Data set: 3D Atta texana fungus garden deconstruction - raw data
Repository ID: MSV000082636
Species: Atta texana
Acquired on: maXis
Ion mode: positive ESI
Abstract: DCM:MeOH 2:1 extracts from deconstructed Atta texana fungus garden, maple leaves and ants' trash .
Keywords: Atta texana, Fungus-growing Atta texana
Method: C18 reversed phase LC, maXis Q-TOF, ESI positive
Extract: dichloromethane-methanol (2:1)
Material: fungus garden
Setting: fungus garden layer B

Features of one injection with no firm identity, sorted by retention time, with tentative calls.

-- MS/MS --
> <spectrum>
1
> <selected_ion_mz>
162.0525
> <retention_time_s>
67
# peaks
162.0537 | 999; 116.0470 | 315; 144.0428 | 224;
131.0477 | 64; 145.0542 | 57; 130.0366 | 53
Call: Likely formula C7H9NO2 ([M+Na]+, ion C7H9NNaO2+).
Peak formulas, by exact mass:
116.0470 C6H7NNa+ (CH2O2 lost)
144.0428 C7H7NNaO+ (H2O lost)
162.0537 precursor
Ranked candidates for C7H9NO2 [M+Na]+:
Ethyl 1H-pyrrole-2-carboxylate, CCOC(=O)c1ccc[nH]1 0.17
not listed 0.83

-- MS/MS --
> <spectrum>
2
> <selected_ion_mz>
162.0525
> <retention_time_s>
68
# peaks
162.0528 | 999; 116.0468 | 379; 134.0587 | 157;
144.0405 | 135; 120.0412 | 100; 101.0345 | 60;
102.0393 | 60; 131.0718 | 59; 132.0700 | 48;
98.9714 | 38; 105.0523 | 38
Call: Ion formula C7H9NNaO2+; adduct and structure open. A better scan would help confirm this.

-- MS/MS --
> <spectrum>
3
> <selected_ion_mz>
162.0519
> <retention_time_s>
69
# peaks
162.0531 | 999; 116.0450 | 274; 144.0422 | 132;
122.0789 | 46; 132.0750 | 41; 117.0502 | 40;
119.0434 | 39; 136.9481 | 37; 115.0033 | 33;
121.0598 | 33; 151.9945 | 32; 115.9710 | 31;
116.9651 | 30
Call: Ion formula C7H9NNaO2+; adduct and structure open. A better scan would help confirm this.

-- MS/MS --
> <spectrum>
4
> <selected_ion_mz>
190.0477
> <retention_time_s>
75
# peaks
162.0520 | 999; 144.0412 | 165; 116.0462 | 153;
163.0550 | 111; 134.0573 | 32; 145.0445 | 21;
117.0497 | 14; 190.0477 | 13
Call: Neutral losses: CO to 162.0520, CH2O2 to 144.0412. Formula: undetermined. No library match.

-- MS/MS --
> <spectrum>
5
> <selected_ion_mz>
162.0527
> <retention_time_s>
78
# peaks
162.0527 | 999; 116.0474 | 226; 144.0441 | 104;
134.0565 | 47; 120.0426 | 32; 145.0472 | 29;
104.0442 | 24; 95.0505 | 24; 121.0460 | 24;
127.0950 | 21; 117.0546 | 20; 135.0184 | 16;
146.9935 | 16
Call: Likely formula C7H9NO2 ([M+Na]+, ion C7H9NNaO2+). A better scan would help confirm this.
Peak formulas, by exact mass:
116.0474 C6H7NNa+ (CH2O2 lost)
120.0426 C5H7NNaO+ (C2H2O lost)
162.0527 precursor
Ranked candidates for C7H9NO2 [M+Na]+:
anilinomethanediol, OC(O)Nc1ccccc1 0.08
2-pyridin-2-ylethane-1,1-diol, OC(O)Cc1ccccn1 0.03
not listed 0.89

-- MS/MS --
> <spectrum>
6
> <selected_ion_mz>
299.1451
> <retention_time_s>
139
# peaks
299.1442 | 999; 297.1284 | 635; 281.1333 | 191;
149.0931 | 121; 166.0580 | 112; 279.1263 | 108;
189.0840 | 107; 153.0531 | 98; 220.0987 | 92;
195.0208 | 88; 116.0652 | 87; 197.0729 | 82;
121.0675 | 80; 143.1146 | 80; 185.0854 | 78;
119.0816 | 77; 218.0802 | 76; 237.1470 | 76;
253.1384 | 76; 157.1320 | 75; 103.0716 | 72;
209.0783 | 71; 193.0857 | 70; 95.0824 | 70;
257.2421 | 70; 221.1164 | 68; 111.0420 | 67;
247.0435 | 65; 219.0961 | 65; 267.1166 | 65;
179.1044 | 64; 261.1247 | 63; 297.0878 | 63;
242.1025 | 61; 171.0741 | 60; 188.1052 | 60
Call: Neutral losses: C6H12O6 to 119.0816. Fragments with one fitting formula: 119.0816 C4H11N2O2+. Candidate ion formulas, none certain: C10H23N2O8+ (score 0.21, explains 32%). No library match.

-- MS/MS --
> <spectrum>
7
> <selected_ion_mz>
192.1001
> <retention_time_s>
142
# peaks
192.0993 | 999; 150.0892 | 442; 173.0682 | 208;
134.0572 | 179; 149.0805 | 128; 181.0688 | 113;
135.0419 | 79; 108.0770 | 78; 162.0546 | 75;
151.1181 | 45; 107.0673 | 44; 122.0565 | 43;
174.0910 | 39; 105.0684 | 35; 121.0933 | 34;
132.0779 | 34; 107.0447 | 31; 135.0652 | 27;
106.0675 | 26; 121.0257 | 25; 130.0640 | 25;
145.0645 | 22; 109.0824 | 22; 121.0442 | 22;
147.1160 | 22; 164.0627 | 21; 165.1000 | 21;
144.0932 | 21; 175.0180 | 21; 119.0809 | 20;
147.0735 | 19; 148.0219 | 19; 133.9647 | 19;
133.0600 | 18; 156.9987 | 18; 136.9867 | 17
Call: Tentative composition C9H15NNaO2+. A better scan would help confirm this.
Peak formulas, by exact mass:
121.0257 C5H6NaO2+ (C4H9N lost)
122.0565 C5H9NNaO+ (C4H6O lost)
132.0779 C7H11NNa+ (C2H4O2 lost)
134.0572 C6H9NNaO+ (C3H6O lost)
135.0419 C6H8NaO2+ (C3H7N lost)
150.0892 C7H13NNaO+ (C2H2O lost)
192.0993 precursor

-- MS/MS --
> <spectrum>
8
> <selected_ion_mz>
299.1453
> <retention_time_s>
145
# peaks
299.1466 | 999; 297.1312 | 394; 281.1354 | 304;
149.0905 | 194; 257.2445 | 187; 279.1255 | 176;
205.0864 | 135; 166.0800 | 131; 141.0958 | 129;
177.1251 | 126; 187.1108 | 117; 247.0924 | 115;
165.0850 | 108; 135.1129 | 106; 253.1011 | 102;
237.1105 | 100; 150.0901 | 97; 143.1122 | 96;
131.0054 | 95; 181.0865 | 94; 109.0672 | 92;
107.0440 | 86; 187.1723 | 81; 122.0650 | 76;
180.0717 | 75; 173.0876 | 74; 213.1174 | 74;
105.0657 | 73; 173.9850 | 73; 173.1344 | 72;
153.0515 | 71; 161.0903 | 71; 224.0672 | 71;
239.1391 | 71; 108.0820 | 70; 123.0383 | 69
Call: Tentative composition C13H24NaO6+. A better scan would help confirm this.

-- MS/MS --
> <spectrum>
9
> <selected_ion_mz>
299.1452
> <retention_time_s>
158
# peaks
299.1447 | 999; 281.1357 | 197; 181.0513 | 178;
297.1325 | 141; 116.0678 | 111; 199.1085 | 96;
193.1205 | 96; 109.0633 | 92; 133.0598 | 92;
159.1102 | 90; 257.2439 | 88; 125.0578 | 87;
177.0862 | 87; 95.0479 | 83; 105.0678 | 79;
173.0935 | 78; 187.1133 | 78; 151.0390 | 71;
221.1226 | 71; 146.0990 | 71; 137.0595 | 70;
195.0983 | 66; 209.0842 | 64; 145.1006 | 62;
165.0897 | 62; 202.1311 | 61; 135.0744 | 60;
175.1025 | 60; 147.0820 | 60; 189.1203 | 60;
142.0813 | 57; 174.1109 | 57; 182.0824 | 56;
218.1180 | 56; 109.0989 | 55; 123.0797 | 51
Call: Neutral losses: H2O to 281.1357. Fragments with one fitting formula: 145.1006 C11H13+. Formula: undetermined. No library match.

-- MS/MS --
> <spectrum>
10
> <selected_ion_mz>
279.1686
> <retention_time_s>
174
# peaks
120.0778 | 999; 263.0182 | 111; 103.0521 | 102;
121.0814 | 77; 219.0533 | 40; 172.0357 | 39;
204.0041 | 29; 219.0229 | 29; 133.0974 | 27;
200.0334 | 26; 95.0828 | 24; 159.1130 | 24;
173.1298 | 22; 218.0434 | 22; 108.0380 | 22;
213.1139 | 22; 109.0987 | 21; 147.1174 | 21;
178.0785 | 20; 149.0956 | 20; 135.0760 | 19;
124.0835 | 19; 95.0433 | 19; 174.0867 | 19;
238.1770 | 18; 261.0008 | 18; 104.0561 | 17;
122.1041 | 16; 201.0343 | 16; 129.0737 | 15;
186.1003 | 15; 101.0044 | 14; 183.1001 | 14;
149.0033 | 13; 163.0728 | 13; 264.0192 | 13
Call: [M+H]+ of C15H22N2O3; a weak lead is H-Phe-Leu-OH, CC(C)CC(NC(=O)C(N)Cc1ccccc1)C(=O)O or something close to it. Likely class: Carboxylic acids and derivatives. A better scan would help confirm this.

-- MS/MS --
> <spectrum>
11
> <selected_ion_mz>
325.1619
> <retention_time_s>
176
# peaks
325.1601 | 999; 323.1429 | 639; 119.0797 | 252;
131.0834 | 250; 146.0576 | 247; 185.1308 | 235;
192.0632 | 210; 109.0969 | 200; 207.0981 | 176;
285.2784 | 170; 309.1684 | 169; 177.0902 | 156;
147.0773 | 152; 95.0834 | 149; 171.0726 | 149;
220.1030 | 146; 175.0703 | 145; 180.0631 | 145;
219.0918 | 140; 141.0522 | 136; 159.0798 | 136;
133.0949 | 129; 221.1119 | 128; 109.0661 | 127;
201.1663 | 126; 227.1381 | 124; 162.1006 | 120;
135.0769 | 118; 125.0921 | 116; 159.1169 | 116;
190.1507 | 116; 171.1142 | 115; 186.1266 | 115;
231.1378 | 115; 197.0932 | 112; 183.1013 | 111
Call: Tentative composition C15H26NaO6+. A better scan would help confirm this.

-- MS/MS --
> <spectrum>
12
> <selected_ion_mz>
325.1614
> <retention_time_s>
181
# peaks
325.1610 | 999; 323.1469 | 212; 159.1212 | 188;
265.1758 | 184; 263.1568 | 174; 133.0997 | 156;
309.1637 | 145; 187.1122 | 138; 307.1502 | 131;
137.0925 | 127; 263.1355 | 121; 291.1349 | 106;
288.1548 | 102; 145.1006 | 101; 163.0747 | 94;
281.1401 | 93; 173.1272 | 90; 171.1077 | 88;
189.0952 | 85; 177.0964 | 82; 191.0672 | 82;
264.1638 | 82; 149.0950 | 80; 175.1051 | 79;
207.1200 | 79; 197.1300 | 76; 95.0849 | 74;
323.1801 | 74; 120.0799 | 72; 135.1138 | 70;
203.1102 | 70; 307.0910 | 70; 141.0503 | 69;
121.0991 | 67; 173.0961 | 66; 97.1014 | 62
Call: Neutral losses: H2O to 307.1502. Fragments with one fitting formula: 145.1006 C11H13+, 120.0799 C8H10N+, 97.1014 C7H13+, 95.0849 C7H11+. Possible markers: 120.0799 (phenylalanine immonium). Formula: undetermined. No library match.

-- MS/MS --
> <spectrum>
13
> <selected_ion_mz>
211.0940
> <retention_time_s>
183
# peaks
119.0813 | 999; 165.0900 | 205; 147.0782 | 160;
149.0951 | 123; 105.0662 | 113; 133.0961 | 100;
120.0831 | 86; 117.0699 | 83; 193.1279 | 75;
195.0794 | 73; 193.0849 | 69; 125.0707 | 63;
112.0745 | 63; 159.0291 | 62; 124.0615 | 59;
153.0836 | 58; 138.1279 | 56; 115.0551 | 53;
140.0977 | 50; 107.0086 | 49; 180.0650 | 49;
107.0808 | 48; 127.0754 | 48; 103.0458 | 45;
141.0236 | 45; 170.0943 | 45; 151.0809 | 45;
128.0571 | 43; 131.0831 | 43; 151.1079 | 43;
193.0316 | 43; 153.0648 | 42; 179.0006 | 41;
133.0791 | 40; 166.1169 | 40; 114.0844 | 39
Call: Tentative composition C9H16NaO4+. A better scan would help confirm this. Some main peaks are unassigned, so the spectrum may be mixed.

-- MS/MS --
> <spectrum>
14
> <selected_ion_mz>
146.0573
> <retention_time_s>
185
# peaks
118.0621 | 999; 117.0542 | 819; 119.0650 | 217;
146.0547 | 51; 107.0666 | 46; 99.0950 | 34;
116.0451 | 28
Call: Tentative composition C7H9NNaO+.
Peak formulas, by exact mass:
118.0621 C6H9NNa+ (CO lost)

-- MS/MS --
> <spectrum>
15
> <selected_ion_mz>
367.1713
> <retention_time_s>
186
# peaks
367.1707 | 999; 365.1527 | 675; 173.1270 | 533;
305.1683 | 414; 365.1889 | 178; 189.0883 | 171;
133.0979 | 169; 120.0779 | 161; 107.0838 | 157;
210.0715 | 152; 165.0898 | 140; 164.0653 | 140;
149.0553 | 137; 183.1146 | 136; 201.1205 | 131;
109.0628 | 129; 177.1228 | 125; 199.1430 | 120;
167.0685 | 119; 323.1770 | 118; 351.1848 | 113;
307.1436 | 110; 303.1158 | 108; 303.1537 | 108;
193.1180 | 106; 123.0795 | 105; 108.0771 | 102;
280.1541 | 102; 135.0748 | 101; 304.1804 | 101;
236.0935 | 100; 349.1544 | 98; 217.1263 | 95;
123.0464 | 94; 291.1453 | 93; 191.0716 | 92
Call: Tentative composition C17H28NaO7+. A better scan would help confirm this.

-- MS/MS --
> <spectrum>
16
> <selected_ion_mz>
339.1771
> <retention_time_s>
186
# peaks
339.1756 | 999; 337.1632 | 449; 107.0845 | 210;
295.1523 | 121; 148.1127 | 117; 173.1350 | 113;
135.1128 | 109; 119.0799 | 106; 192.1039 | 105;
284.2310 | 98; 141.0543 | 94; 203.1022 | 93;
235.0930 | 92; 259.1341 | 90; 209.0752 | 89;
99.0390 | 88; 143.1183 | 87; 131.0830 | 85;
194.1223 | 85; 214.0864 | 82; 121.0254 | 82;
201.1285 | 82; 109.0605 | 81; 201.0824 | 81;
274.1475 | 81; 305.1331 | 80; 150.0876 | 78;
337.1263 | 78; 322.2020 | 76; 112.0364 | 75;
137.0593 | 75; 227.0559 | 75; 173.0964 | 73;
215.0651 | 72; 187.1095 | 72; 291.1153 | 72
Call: Tentative composition C16H28NaO6+.
